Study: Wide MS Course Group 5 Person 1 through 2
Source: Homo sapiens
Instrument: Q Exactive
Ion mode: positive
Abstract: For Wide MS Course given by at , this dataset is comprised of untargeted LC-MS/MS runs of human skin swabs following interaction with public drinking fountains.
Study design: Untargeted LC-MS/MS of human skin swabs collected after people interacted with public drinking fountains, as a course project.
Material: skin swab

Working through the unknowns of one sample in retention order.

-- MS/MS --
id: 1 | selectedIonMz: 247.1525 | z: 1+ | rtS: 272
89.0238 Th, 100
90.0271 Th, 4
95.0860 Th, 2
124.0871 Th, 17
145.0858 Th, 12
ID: Low-mass fragments fit 89.0238 C3H5O3+. Ranked ion formulas (unconfirmed): C12H23O5+ (score 0.09, explains 71%). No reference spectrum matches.

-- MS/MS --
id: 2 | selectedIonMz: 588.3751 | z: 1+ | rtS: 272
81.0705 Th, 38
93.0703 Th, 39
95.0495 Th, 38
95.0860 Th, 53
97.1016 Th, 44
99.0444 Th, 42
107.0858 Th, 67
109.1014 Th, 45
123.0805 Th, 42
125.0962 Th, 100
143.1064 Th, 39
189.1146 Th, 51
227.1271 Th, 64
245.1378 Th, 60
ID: Tentative composition C30H54NO10+. Estimated probability 0.81.

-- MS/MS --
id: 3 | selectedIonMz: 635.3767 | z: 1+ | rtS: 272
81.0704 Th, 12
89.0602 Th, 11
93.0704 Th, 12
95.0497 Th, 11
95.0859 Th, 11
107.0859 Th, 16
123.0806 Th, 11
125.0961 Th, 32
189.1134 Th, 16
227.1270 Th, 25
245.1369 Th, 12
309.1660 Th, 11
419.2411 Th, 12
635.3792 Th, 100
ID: Low-mass fragments fit 107.0859 C8H11+, 95.0859 C7H11+, 93.0704 C7H9+, 89.0602 C4H9O2+, 81.0704 C6H9+. Commonly read as 89.0602 (polyethylene glycol unit), though other structures fit. Formula: undetermined. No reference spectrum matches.

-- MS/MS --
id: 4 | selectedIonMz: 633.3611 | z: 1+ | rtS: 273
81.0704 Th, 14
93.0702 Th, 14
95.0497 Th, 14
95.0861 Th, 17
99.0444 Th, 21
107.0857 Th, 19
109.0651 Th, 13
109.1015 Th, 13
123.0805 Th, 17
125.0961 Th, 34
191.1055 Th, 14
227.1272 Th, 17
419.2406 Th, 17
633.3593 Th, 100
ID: Low-mass fragments fit 107.0857 C8H11+, 99.0444 C5H7O2+, 95.0861 C7H11+, 95.0497 C6H7O+, 81.0704 C6H9+. Ranked ion formulas (unconfirmed): C33H54NaO10+ (score 0.18, explains 100%). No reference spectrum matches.

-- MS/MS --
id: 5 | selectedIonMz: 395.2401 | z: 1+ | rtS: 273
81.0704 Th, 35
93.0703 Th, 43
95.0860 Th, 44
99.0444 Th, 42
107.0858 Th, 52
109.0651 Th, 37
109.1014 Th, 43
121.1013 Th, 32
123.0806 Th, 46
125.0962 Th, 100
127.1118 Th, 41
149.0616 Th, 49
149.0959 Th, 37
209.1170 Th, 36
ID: Low-mass fragments fit 123.0806 C8H11O+, 109.1014 C8H13+, 107.0858 C8H11+, 95.0860 C7H11+, 93.0703 C7H9+. Formula: undetermined. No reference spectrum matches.

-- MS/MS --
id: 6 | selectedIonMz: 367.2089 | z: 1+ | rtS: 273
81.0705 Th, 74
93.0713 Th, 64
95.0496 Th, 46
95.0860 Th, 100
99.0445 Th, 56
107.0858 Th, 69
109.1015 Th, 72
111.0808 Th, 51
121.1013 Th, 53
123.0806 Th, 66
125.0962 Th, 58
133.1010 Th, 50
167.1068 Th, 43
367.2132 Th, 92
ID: Low-mass fragments fit 109.1015 C8H13+, 107.0858 C8H11+, 99.0445 C5H7O2+, 95.0860 C7H11+, 81.0705 C6H9+. Formula: undetermined. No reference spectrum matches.

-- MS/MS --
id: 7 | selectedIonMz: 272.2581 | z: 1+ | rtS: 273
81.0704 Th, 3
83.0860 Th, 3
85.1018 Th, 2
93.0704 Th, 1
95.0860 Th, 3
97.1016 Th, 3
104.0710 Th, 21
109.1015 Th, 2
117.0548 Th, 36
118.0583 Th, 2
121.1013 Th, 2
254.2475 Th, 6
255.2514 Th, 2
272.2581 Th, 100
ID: Neutral losses: H2O to 254.2475. Ion formula C16H34NO2+; adduct and structure open.

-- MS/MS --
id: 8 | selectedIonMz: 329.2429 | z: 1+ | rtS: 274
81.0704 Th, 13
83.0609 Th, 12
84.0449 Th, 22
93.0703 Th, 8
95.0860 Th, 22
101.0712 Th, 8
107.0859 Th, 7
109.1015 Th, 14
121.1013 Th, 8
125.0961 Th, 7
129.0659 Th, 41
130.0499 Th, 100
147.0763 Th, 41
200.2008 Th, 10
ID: [M+H]+ of C17H32N2O4; probably 5-amino-2-(dodecanoylamino)-5-oxopentanoic acid, CCCCCCCCCCCC(=O)NC(CCC(N)=O)C(=O)O or a near isomer. Likely class: Carboxylic acids and derivatives. Estimated probability 0.88.
Candidates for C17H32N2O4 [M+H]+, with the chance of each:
- 5-amino-2-(dodecanoylamino)-5-oxopentanoic acid, CCCCCCCCCCCC(=O)NC(CCC(N)=O)C(=O)O, p=88%
- something else, p=12%

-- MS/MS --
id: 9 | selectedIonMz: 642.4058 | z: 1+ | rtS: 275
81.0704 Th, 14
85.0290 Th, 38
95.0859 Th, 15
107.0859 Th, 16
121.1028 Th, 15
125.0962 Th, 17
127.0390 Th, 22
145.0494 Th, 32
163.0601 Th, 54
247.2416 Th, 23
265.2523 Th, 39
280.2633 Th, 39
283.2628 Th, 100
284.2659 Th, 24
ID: Low-mass fragments fit 107.0859 C8H11+, 95.0859 C7H11+, 85.0290 C4H5O2+, 81.0704 C6H9+. Formula: undetermined. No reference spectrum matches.

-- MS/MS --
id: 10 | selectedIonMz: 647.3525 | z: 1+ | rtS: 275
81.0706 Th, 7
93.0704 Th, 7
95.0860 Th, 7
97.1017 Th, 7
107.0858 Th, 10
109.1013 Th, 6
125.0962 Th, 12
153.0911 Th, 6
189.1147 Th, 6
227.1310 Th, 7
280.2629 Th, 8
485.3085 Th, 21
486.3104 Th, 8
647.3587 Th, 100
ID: Low-mass fragments fit 107.0858 C8H11+, 97.1017 C7H13+, 95.0860 C7H11+, 93.0704 C7H9+, 81.0706 C6H9+. Formula: undetermined. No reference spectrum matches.

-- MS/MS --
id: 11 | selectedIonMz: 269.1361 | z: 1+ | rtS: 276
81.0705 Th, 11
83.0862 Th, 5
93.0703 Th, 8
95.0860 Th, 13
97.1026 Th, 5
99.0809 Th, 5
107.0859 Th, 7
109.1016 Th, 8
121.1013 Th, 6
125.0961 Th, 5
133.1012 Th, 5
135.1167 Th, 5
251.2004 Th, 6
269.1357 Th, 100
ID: Tentative composition C12H22NaO5+. Estimated probability 0.56.

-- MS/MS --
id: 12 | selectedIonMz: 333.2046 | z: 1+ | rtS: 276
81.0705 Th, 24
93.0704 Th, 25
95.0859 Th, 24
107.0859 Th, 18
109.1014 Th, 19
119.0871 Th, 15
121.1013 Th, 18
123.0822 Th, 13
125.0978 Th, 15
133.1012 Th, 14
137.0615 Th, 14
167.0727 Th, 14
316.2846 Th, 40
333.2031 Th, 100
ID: Ion formula C18H30NaO4+; adduct and structure open. This ion alone may not settle the call. Estimated probability 0.95.

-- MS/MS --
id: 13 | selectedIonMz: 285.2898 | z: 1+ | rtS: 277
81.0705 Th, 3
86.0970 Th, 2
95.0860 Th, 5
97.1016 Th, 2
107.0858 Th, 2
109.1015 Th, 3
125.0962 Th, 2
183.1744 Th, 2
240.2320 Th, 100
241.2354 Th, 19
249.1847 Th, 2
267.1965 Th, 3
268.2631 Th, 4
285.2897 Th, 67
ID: Neutral losses: C2H7N to 240.2320. [M+H]+ of C17H36N2O; probably N-[3-(Dimethylamino)propyl]dodecanamide, CCCCCCCCCCCC(=O)NCCCN(C)C or a near isomer. Likely class: Fatty Acyls. Estimated probability 0.88.
Candidates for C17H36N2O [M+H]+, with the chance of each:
- N-[3-(Dimethylamino)propyl]dodecanamide, CCCCCCCCCCCC(=O)NCCCN(C)C, p=88%
- something else, p=12%

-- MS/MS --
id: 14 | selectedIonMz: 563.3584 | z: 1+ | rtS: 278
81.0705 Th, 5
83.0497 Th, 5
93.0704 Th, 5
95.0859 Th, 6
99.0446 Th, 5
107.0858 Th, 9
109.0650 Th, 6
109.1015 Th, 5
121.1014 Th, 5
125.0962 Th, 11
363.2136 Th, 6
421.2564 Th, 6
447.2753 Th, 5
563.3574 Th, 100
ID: Low-mass fragments fit 109.0650 C7H9O+, 107.0858 C8H11+, 99.0446 C5H7O2+, 95.0859 C7H11+, 83.0497 C5H7O+. Formula: undetermined. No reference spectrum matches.

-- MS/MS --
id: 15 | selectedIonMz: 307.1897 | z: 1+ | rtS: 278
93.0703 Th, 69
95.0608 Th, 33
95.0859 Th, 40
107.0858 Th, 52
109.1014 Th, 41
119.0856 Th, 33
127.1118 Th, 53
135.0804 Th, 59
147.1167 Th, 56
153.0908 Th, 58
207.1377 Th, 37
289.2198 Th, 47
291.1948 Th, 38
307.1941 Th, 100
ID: Low-mass fragments fit 147.1167 C11H15+, 109.1014 C8H13+, 107.0858 C8H11+, 95.0859 C7H11+, 93.0703 C7H9+. Ranked ion formulas (unconfirmed): C18H27O4+ (score 0.55, explains 86%). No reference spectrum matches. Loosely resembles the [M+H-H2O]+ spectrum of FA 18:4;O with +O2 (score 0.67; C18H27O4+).
